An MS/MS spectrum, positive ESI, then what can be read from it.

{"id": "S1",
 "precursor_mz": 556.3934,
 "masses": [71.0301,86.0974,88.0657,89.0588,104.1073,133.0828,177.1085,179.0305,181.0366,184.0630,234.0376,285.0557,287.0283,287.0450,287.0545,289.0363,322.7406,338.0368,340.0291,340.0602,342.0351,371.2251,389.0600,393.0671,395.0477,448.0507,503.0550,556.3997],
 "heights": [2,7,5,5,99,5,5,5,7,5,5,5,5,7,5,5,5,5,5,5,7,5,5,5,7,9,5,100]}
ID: Low-mass fragments fit 104.1073 C5H14NO+, 86.0974 C5H12N+. RT 3.5 min.

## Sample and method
Species: Homo sapiens
Mass spectrometer: ABI Sciex 6600 TripleTOF
Sample: strain: PLC/PRF/5 (PLC) hepatocellular carcinoma cell line; genotype: wild type; material: Cultured cells; chromatography: HILIC; ACQUITY UPLC BEH Amide (100 x 2.1mm,1.7um)
Dataset: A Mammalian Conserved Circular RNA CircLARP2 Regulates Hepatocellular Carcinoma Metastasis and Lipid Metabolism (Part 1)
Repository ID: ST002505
